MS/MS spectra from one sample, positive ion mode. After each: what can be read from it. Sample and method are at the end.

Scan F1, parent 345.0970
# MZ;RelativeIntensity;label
81.0705;1;
123.0445;2;
153.0183;2;
163.0392;1;
178.0624;5;
216.0418;3;
231.0656;2;C13H11O4+
241.0501;2;
244.0371;3;
255.0291;14;
259.0603;4;C14H11O5+ loss of C4H6O2
269.0442;3;C15H9O5+ loss of C3H8O2
283.0235;3;
287.0551;11;C15H11O6+ loss of C3H6O
297.0394;3;C16H9O6+ loss of C2H8O
299.0560;1;
300.0267;6;
312.0628;2;
313.0729;1;
315.0498;61;C16H11O7+ loss of C2H6
329.0674;2;
330.0735;19;C17H14O7+•
345.0969;100;precursor
Call: Tentatively 7-demethylrobustigenin, COc1cc(OC)c(-c2coc3cc(O)cc(O)c3c2=O)cc1OC or a related isomer (C18H16O7, [M+H]+). CE 27.5.
Candidates for C18H16O7 [M+H]+, with the chance of each: 7-demethylrobustigenin, COc1cc(OC)c(-c2coc3cc(O)cc(O)c3c2=O)cc1OC: 42%; none of these: 58%

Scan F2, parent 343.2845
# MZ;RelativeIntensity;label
55.0550;24;C4H7+
57.0707;18;C4H9+
67.0549;25;C5H7+
69.0707;74;C5H9+
79.0548;12;C6H7+
81.0706;72;C6H9+
83.0862;48;C6H11+
91.0548;11;C7H7+
93.0704;18;C7H9+
95.0862;100;C7H11+
97.1017;25;C7H13+
105.0704;14;C8H9+
107.0858;24;C8H11+
109.1017;78;C8H13+
111.1174;31;C8H15+
119.0857;22;C9H11+
121.1014;28;C9H13+
123.1172;59;C9H15+
125.1327;25;C9H17+
133.1013;11;C10H13+
135.1171;24;C10H15+
137.1325;20;C10H17+
145.1015;13;C11H13+
149.1328;12;C11H17+
151.1480;17;C11H19+
159.1167;11;C12H15+
163.1121;14;C11H15O+
165.1282;12;C11H17O+
165.1635;15;C12H21+
169.1227;11;C10H17O2+
179.1433;15;C12H19O+
247.2423;33;C18H31+ loss of C2H8O4
271.2420;22;C20H31+ loss of H8O4
289.2511;32;
300.1956;13;
307.2632;25;C20H35O2+ loss of 2 H2O
Call: Ion C20H39O4+, likely [M+H]+ of C20H38O4; structure open. CE 27.5.

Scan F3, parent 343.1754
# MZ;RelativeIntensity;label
69.0343;14;C4H5O+
79.0551;4;
81.0342;5;C5H5O+
81.0706;9;C6H9+
83.0499;6;C5H7O+
85.0291;29;C4H5O2+
91.0549;5;C7H7+
93.0704;9;C7H9+
95.0498;17;C6H7O+
97.0290;9;C5H5O2+
97.0655;4;C6H9O+
105.0705;9;C8H9+
107.0860;10;C8H11+
119.0858;6;C9H11+
121.0656;5;C8H9O+
121.1015;11;C9H13+
125.0600;12;C7H9O2+
127.0393;8;C6H7O3+
135.1172;7;C10H15+
137.0600;11;C8H9O2+
145.0497;7;C6H9O4+
145.1014;17;C11H13+
163.1119;100;C11H15O+
181.1224;19;C11H17O2+
201.0543;8;
205.0653;7;
222.0676;5;
233.0600;5;
237.0915;4;
250.0629;5;
265.0862;10;
292.0739;4;
293.0807;9;
297.1133;5;
307.0961;13;
325.1072;21;
Call: Ion C17H27O7+, likely [M+H]+ of C17H26O7; structure open. CE 27.5.
Candidates for C17H26O7 [M+H]+, with the chance of each: Jasmolone glucoside, CCC=CCC1=C(C)C(OC2OC(CO)C(O)C(O)C2O)CC1=O: 13%; none of these: 87%

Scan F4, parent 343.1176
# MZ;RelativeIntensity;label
81.0705;9;C6H9+
91.0549;12;C7H7+
115.0544;9;C9H7+
119.0494;7;C8H7O+
137.0597;55;C8H9O2+
143.0496;6;C10H7O+
158.0366;8;
173.0600;10;C11H9O2+
175.0755;9;C11H11O2+
177.0698;10;C14H9+
181.0493;8;C9H9O4+
186.0310;12;C11H6O3+•
194.0726;16;C14H10O+•
201.0545;39;C12H9O3+
205.0650;39;C15H9O+
221.0599;13;C15H9O2+
222.0676;28;C15H10O2+•
233.0596;36;C16H9O2+
234.0674;9;
237.0912;30;C16H13O2+
239.0703;7;C15H11O3+
249.0545;14;C16H9O3+ loss of C3H10O3
250.0626;30;C16H10O3+•
251.0704;9;C16H11O3+ loss of C3H8O3
264.0782;10;
265.0859;61;C17H13O3+ loss of C2H6O3
267.0649;8;C16H11O4+ loss of C3H8O2
278.0580;15;C17H10O4+•
282.0893;6;
292.0726;24;
293.0809;51;C18H13O4+ loss of CH6O2
297.1125;19;C18H17O4+ loss of CH2O2
307.0963;72;
310.0828;9;
325.1071;100;C19H17O5+ loss of H2O
343.1172;20;precursor
Call: Tentatively Decarboxylated 8,5'-diferulic acid, COc1cc(C=Cc2cc(C=CC(=O)O)cc(OC)c2O)ccc1O or a related isomer (C19H18O6, [M+H]+). CE 27.5.
Candidates for C19H18O6 [M+H]+, with the chance of each: Decarboxylated 8,5'-diferulic acid, COc1cc(C=Cc2cc(C=CC(=O)O)cc(OC)c2O)ccc1O: 9%; COc1cc(C=Cc2cc(O)c(OC)cc2C=CC(=O)O)ccc1O: 9%; none of these: 82%

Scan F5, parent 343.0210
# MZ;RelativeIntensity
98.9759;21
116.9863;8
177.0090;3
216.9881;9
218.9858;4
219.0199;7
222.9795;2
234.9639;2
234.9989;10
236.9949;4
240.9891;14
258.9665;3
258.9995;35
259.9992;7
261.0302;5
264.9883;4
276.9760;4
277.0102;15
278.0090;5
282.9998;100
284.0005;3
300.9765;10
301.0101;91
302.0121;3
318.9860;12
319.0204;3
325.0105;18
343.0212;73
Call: Reads as metal adduct ion. CE 27.5.

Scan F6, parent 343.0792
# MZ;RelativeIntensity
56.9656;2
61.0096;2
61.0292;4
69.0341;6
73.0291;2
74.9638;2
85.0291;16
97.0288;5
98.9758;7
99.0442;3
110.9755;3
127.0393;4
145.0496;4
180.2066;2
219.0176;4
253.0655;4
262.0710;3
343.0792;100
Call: Fragments with one fitting formula: 127.0393 C6H7O3+, 99.0442 C5H7O2+, 97.0288 C5H5O2+, 85.0291 C4H5O2+, 73.0291 C3H5O2+, 69.0341 C4H5O+. CE 27.5.

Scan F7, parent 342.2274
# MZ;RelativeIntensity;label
55.0551;7;C4H7+
67.0550;2;
71.0864;5;C5H11+
81.0707;4;
83.0498;6;C5H7O+
83.0861;2;
86.0608;14;C4H8NO+
93.0702;2;
96.0813;5;C6H10N+
98.0970;10;C6H12N+
101.0601;4;
107.0863;2;
111.0443;6;C6H7O2+
116.1074;23;C6H14NO+
142.0865;12;C7H12NO2+
143.1070;6;C8H15O2+
155.0701;2;
163.1122;4;
164.1072;5;C10H14NO+
173.0808;2;
182.1541;5;C11H20NO+
190.1231;4;
198.1485;2;
208.1337;8;C12H18NO2+
209.1176;5;C12H17O3+
214.1803;23;C12H24NO2+
226.1439;33;C12H20NO3+
227.1270;5;
244.1546;100;C12H22NO4+ loss of C6H10O
307.1903;3;
342.2281;7;precursor
Call: Best ion formula, uncertain: C18H32NO5+. CE 27.5.

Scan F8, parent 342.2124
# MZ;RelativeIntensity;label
55.0552;7;C4H7+
57.0343;3;
57.0708;11;C4H9+
61.0292;2;
69.0343;4;C4H5O+
70.0660;12;
79.0549;6;C6H7+
81.0342;2;
81.0706;6;C6H9+
83.0861;4;C6H11+
85.0291;14;C4H5O2+
89.0604;32;C4H9O2+
91.0550;2;
93.0705;5;C7H9+
95.0859;3;
97.0289;4;C5H5O2+
97.0652;2;
101.0966;14;C6H13O+
105.0708;2;
107.0708;33;C4H11O3+
107.0859;4;C8H11+
111.0812;5;C7H11O+
116.0711;3;
119.0859;3;
121.1013;3;
123.1172;3;
127.0391;3;
133.1018;2;
145.0495;2;
149.1325;3;
163.1330;100;C8H19O3+
165.1277;3;
211.1446;2;
310.2009;16;
324.2170;11;
Call: [M+NH4]+ of C14H28O8; probably CCCCOCCOCCOC1OC(CO)C(O)C(O)C1O or a near isomer. Likely class: Organooxygen compounds. CE 27.5.
Candidates for C14H28O8 [M+NH4]+, with the chance of each: CCCCOCCOCCOC1OC(CO)C(O)C(O)C1O: 71%; none of these: 29%

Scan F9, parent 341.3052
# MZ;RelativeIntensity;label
55.0552;54;C4H7+
57.0708;100;C4H9+
67.0551;42;C5H7+
69.0707;98;C5H9+
70.0461;19;
71.0864;79;C5H11+
79.0550;16;C6H7+
81.0706;90;C6H9+
83.0863;71;C6H11+
85.0655;19;C5H9O+
85.1019;40;C6H13+
93.0704;23;C7H9+
95.0862;96;C7H11+
97.0654;12;C6H9O+
97.1018;59;C7H13+
105.0703;20;C8H9+
107.0861;32;C8H11+
109.1016;49;C8H13+
111.1173;38;C8H15+
119.0860;22;C9H11+
121.1015;23;C9H13+
123.1175;21;C9H15+
125.1328;16;C9H17+
127.0757;14;C7H11O2+
133.1013;22;C10H13+
135.1173;16;C10H15+
137.0602;22;
147.1167;20;C11H15+
151.1120;14;C10H15O+
161.1322;23;C12H17+
165.1279;15;C11H17O+
175.1483;13;C13H19+
179.1436;15;C12H19O+
287.2735;22;C21H35+ loss of 3 H2O
305.2846;11;C21H37O+ loss of 2 H2O
341.3053;91;precursor
Call: Probably MG 18:0, C21H42O4, as [M+H-H2O]+. CE 27.5.

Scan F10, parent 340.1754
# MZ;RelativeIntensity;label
57.0344;5;C3H5O+
67.0549;2;C5H7+
69.0342;2;
71.0500;3;C4H7O+
80.0502;2;
81.0705;2;
84.0450;3;C4H6NO+
85.0291;19;C4H5O2+
91.0549;2;
93.0705;4;C7H9+
108.0812;23;C7H10N+
109.0891;2;
110.0969;4;C7H12N+
119.0859;7;C9H11+
122.0606;4;C7H8NO+
131.0340;2;
134.0966;2;C9H12N+
136.0759;2;C8H10NO+
137.0839;8;C8H11NO+•
138.0913;2;
164.0427;2;
166.0863;3;C9H12NO2+
166.1229;32;C10H16NO+
178.0501;7;C9H8NO3+
194.1182;2;C11H16NO2+
203.0342;2;
204.0376;6;
207.0773;2;
222.1131;2;C12H16NO3+
238.1074;6;C12H16NO4+
240.1233;6;C12H18NO4+
250.1442;2;C14H20NO3+ loss of C3H6O3
254.1395;2;C13H20NO4+ loss of C4H6O2
267.1100;4;
296.1493;49;C15H22NO5+ loss of C2H4O
340.1759;100;precursor
Call: Best ion formula, uncertain: C17H26NO6+. CE 27.5.

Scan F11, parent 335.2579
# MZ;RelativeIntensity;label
55.0551;4;
67.0551;9;C5H7+
69.0707;5;C5H9+
70.0273;5;
79.0551;10;C6H7+
81.0706;19;C6H9+
83.0861;4;
91.0549;6;C7H7+
93.0705;19;C7H9+
95.0861;11;C7H11+
105.0704;14;C8H9+
107.0860;19;C8H11+
109.1017;18;C8H13+
119.0860;13;C9H11+
121.1014;11;C9H13+
123.1173;6;C9H15+
131.0857;5;C10H11+
133.1014;12;C10H13+
135.0807;4;
135.1170;45;C10H15+
145.1014;8;C11H13+
147.1171;10;C11H15+
149.1326;5;C11H17+
157.1014;4;C12H13+
159.1170;10;C12H15+
161.1325;16;C12H17+
173.1326;6;C13H17+
177.1275;3;
191.1434;4;
199.1483;5;
215.1797;11;C16H23+
217.1587;6;C15H21O+
225.1637;4;
227.1797;10;
281.2271;13;C21H29+ loss of 3 H2O
299.2371;100;C21H31O+ loss of 2 H2O
Call: Tentatively 11-Keto-pregnanediol, CC(O)C1CCC2C3CCC4CC(O)CCC4(C)C3C(=O)CC12C or a related isomer (C21H34O3, [M+H]+). CE 27.5.
Candidates for C21H34O3 [M+H]+, with the chance of each: 11-Keto-pregnanediol, CC(O)C1CCC2C3CCC4CC(O)CCC4(C)C3C(=O)CC12C: 11%; none of these: 89%

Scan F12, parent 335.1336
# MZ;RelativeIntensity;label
53.0393;6;C4H5+
69.0343;17;C4H5O+
71.0498;6;C4H7O+
81.0343;32;C5H5O+
85.0291;54;C4H5O2+
89.0237;4;C3H5O3+
97.0288;4;C5H5O2+
97.0651;2;
99.0446;28;C5H7O2+
103.0395;66;C4H7O3+
109.0288;30;C6H5O2+
118.0502;2;
118.0653;15;
127.0392;100;C6H7O3+
131.0339;5;C5H7O4+
132.0810;25;
144.0807;10;
145.0494;11;C6H9O4+
146.0602;32;
170.0608;2;
187.0601;8;C8H11O5+
188.0708;45;
198.0916;3;
200.0707;2;
204.0505;6;
229.0975;4;
243.1134;4;
245.0917;4;
253.0703;3;
259.1075;3;
271.0812;3;
271.1073;11;
287.1023;8;
289.1195;10;
299.1020;7;
317.1126;20;
Call: Ion C14H23O9+, likely [M+H]+ of C14H22O9; structure open. CE 27.5.

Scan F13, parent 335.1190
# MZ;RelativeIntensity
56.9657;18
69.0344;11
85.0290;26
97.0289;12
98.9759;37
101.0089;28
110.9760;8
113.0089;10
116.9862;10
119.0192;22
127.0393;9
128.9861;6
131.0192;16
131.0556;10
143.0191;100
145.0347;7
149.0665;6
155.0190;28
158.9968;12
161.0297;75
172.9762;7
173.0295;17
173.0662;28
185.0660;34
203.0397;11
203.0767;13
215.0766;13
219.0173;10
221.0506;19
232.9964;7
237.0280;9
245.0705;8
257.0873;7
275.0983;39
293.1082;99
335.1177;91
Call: Neutral losses: C2H2O to 293.1082, C2H4O2 to 275.0983, C5H8O4 to 203.0767, C6H10O5 to 173.0662. Fragments with one fitting formula: 127.0393 C6H7O3+, 97.0289 C5H5O2+, 85.0290 C4H5O2+. CE 27.5.

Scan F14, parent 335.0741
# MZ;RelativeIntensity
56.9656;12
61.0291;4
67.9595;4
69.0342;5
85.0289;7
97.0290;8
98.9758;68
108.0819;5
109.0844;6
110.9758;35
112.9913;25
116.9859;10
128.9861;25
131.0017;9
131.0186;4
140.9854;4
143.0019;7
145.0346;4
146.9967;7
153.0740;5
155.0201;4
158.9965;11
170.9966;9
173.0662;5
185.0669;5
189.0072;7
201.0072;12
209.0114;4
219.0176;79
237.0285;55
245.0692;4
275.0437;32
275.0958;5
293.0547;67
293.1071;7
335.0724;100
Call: Reads as calcium adduct ion (CaC7H21NO11+). CE 27.5.

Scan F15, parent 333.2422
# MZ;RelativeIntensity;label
53.0395;2;C4H5+
55.0552;2;C4H7+
67.0551;2;C5H7+
79.0549;2;C6H7+
81.0705;4;C6H9+
91.0548;9;C7H7+
93.0705;10;C7H9+
95.0497;2;C6H7O+
95.0861;5;C7H11+
98.9847;2;
105.0705;5;C8H9+
107.0860;4;C8H11+
111.0808;9;C7H11O+
113.0965;3;C7H13O+
117.0706;2;C9H9+
119.0859;5;C9H11+
121.1016;3;C9H13+
123.0810;2;C8H11O+
131.0858;4;C10H11+
133.1015;4;C10H13+
135.1170;2;C10H15+
137.0961;2;C9H13O+
143.0857;3;C11H11+
145.1013;4;C11H13+
147.1167;2;C11H15+
157.1013;2;C12H13+
159.1171;4;C12H15+
171.1164;2;C13H15+
173.1326;2;C13H17+
183.1174;2;C14H15+
185.1324;3;C14H17+
187.1480;4;C14H19+
203.1428;2;C14H19O+
279.2104;2;
297.2214;2;C21H29O+ loss of 2 H2O
333.2425;100;precursor
Call: Ion C21H33O3+, likely [M+H]+ of C21H32O3; structure open. CE 27.5.
Candidates for C21H32O3 [M+H]+, with the chance of each: 5beta-dihydrodeoxycorticosterone, CC12CCC(=O)CC1CCC1C2CCC2(C)C(C(=O)CO)CCC12: 9%; CC(=O)C1=CCC2C3CCC4CC(O)C(O)CC4(C)C3CCC12C: 4%; none of these: 87%

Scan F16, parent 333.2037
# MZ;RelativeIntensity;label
67.0551;1;C5H7+
70.9915;1;
78.0235;1;
79.0547;1;C6H7+
81.0340;1;C5H5O+
81.0704;2;C6H9+
91.0548;2;C7H7+
93.0704;2;C7H9+
95.0863;1;C7H11+
98.9108;1;
98.9846;5;
105.0702;3;C8H9+
107.0857;2;C8H11+
109.1018;1;C8H13+
119.0858;3;C9H11+
121.1013;1;C9H13+
123.0808;2;C8H11O+
127.0093;1;
131.0854;1;C10H11+
133.1013;2;C10H13+
135.0807;2;C9H11O+
145.1012;1;C11H13+
147.1176;1;C11H15+
157.1015;1;C12H13+
159.1170;1;C12H15+
169.1010;1;C13H13+
171.1167;1;C13H15+
173.1333;1;C13H17+
175.1125;1;C12H15O+
183.1171;1;C14H15+
185.1327;1;
235.1302;1;C12H20NaO3+ loss of C6H10O
251.1245;1;
297.2215;3;
315.2329;4;
333.2038;100;precursor
Call: Best ion formula, uncertain: C18H30NaO4+. This spectrum alone may not be enough to confirm it. CE 27.5.

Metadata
Organism listed for the study: Melia azedarach
Instrument: Q Exactive
Dataset: Reference metabolome of Melia azedarach, several tissues, redundant spectra removed
